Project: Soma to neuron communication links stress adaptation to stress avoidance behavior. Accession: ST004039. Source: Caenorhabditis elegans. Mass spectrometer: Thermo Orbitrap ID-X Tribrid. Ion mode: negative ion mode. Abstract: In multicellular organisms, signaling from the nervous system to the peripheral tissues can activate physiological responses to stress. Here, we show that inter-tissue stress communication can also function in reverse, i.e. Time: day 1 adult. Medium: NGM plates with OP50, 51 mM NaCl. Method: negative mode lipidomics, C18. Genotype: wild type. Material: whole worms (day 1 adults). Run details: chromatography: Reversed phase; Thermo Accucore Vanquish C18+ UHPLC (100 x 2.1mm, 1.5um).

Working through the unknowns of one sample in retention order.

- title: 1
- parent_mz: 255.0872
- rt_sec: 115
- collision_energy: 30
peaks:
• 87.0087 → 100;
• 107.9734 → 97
Composition C12H15O6-; not identified further. A better scan would help confirm this. The spectrum may be mixed.
Peak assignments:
  87.0087 = C3H3O3- (C9H12O3 lost)

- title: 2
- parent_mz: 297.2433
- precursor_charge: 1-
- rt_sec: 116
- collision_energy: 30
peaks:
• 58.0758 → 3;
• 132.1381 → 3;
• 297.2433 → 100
Best ion formula, uncertain: C18H33O3-. A better scan would help confirm this.

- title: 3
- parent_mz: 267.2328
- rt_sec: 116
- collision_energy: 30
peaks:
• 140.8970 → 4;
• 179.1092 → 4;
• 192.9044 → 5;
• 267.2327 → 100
Composition C17H31O2-; not identified further. A better scan would help confirm this.

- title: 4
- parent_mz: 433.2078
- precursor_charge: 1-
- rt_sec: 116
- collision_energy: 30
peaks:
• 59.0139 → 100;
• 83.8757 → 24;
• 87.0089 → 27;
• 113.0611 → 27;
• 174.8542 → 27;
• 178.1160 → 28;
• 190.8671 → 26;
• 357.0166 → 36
Composition C20H33O10-; not identified further. A better scan would help confirm this.
Peak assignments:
  113.0611 = C6H9O2-
  87.0089 = C3H3O3-
  59.0139 = C2H3O2-

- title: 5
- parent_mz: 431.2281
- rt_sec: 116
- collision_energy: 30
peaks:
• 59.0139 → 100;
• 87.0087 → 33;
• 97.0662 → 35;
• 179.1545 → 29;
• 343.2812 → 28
Best ion formula, uncertain: C21H35O9-. The spectrum may be mixed.
Peak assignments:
  97.0662 = C6H9O-
  87.0087 = C3H3O3-
  59.0139 = C2H3O2-

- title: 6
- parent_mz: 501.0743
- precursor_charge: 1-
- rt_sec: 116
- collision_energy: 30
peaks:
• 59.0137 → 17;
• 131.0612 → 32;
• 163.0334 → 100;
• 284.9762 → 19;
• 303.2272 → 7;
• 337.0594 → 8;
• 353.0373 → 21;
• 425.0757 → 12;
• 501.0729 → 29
Unknown. The spectrum may be mixed.

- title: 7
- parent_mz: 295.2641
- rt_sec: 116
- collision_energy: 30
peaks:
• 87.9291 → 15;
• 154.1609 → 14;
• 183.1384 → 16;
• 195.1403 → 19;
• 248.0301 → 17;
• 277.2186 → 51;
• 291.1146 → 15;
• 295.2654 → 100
Best ion formula, uncertain: C19H35O2-. A better scan would help confirm this. The spectrum may be mixed.

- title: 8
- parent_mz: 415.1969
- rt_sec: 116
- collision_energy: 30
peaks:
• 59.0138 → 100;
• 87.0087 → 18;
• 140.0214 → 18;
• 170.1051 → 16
Composition C20H31O9-; not identified further. A better scan would help confirm this. The spectrum may be mixed.
Peak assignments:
  87.0087 = C3H3O3-
  59.0138 = C2H3O2-

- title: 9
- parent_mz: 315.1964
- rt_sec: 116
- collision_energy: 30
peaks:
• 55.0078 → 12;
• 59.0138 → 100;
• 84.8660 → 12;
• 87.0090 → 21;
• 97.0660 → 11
Ion C20H27O3-, likely [M-H]- of C20H28O3; structure open. A better scan would help confirm this. The spectrum may be mixed.
Peak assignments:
  97.0660 = C6H9O-
  87.0090 = C3H3O3-
  59.0138 = C2H3O2-

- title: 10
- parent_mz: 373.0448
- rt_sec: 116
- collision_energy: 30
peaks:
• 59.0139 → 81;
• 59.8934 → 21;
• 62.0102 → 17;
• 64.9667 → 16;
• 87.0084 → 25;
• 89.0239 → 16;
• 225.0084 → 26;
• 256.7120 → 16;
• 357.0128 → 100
Unknown. The spectrum may be mixed.

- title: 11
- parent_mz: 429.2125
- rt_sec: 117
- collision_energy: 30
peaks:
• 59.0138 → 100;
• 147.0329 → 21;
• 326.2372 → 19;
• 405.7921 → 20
Best ion formula, uncertain: C21H33O9-. A better scan would help confirm this. The spectrum may be mixed.
Peak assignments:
  59.0138 = C2H3O2-

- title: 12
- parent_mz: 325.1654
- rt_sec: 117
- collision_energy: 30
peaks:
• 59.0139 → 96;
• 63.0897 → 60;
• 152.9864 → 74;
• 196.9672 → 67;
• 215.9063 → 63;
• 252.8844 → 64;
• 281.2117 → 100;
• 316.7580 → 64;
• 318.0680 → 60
Best ion formula, uncertain: C17H25O6-. Another ion of the same compound would help confirm this. Much of the strong signal is not assigned to this ion. The spectrum may be mixed.

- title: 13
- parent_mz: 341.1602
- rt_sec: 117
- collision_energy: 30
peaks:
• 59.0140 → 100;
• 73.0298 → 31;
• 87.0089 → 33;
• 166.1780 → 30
Best ion formula, uncertain: C17H25O7-. A better scan would help confirm this. The spectrum may be mixed.
Peak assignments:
  87.0089 = C3H3O3-
  73.0298 = C3H5O2-
  59.0140 = C2H3O2-

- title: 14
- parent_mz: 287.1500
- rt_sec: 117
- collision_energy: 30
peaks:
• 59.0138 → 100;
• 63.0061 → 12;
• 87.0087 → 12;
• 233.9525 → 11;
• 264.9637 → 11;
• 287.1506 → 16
Ion C14H23O6-, likely [M-H]- of C14H24O6; structure open. The spectrum may be mixed.
Peak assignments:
  287.1506 = precursor
  87.0087 = C3H3O3-
  59.0138 = C2H3O2-

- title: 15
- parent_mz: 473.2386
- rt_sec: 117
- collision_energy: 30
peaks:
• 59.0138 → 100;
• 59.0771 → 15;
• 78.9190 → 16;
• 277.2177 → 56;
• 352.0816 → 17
Best ion formula, uncertain: C23H37O10-. Another ion of the same compound would help confirm this. The spectrum may be mixed.
Peak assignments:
  277.2177 = C18H29O2- (C5H8O8 lost)
  59.0138 = C2H3O2-

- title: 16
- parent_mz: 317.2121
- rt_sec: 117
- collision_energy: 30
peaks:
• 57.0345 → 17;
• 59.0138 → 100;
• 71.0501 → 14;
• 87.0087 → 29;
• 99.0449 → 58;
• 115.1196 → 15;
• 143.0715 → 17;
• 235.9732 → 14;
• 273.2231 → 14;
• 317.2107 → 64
Best ion formula, uncertain: C20H29O3-. The spectrum may be mixed.
Peak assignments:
  317.2107 = precursor
  273.2231 = C19H29O- (CO2 lost)
  143.0715 = C7H11O3- (C13H18 lost)
  99.0449 = C5H7O2-
  87.0087 = C3H3O3-
  71.0501 = C4H7O-
  59.0138 = C2H3O2-
  57.0345 = C3H5O-

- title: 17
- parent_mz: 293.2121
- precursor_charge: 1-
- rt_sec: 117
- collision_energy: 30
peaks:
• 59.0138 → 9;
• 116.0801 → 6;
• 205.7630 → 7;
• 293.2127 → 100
Best ion formula, uncertain: C18H29O3-.

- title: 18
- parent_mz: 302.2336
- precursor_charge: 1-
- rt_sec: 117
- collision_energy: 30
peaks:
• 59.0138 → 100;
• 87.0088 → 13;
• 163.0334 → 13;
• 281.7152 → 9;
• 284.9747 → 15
Composition C16H32NO4-; not identified further. A better scan would help confirm this. The spectrum may be mixed.
Peak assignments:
  87.0088 = C3H3O3-
  59.0138 = C2H3O2-

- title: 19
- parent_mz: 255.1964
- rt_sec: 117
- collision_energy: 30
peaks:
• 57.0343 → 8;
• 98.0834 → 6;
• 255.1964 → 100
Composition C15H27O3-; not identified further. A better scan would help confirm this. The spectrum may be mixed.
Peak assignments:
  255.1964 = precursor
  57.0343 = C3H5O- (C12H22O2 lost)

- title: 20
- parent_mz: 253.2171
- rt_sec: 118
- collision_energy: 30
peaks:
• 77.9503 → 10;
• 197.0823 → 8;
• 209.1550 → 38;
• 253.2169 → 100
Ion C16H29O2-, likely [M-H]- of C16H30O2; structure open. The spectrum may be mixed.
Peak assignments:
  253.2169 = precursor
  209.1550 = C13H21O2- (C3H8 lost)

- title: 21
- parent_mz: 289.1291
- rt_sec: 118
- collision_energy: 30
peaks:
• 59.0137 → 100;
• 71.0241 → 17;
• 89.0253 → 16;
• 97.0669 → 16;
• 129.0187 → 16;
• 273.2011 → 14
Best ion formula, uncertain: C13H21O7-.
Peak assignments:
  129.0187 = C5H5O4- (C8H16O3 lost)
  89.0253 = C3H5O3-
  59.0137 = C2H3O2-

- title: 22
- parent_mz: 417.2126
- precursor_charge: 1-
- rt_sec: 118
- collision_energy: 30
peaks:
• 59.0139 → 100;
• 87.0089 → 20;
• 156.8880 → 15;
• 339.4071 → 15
Best ion formula, uncertain: C20H33O9-. The spectrum may be mixed.
Peak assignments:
  87.0089 = C3H3O3-
  59.0139 = C2H3O2-

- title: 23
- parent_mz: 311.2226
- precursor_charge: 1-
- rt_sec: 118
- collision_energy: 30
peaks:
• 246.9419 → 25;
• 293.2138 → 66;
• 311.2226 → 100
Composition C18H31O4-; not identified further. A better scan would help confirm this.

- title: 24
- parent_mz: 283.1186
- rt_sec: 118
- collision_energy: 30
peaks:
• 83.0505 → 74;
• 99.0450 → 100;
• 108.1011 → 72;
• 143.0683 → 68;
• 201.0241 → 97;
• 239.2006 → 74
Best ion formula, uncertain: C14H19O6-. A better scan would help confirm this. The spectrum may be mixed.

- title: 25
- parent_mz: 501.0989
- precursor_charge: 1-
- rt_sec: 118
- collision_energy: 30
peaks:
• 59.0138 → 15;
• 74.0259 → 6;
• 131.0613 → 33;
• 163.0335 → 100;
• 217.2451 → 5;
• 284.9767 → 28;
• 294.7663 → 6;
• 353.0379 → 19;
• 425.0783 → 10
No annotation. The spectrum may be mixed.

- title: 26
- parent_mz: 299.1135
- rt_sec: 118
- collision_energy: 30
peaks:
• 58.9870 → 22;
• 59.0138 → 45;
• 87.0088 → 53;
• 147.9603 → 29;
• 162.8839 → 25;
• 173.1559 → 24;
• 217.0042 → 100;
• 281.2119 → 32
Best ion formula, uncertain: C14H19O7-. Another ion of the same compound would help confirm this. The spectrum may be mixed.

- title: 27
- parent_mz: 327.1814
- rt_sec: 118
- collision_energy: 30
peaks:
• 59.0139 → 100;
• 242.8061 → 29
Composition C17H27O6-; not identified further. A better scan would help confirm this. The spectrum may be mixed.
Peak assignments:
  59.0139 = C2H3O2-

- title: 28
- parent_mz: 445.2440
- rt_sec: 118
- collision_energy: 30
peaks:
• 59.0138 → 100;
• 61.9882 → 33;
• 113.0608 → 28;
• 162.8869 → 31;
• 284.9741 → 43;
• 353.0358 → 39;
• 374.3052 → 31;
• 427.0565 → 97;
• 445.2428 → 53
Best ion formula, uncertain: C22H37O9-. A better scan would help confirm this. Much of the strong signal is not assigned to this ion. The spectrum may be mixed.

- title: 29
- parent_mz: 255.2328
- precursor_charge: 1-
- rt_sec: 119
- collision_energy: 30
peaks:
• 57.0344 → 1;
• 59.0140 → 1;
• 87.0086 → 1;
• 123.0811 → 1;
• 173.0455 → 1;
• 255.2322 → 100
Best ion formula, uncertain: C16H31O2-.

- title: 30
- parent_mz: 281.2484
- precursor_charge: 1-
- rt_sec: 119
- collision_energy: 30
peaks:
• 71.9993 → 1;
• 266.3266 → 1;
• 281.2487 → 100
Best ion formula, uncertain: C18H33O2-. A better scan would help confirm this.
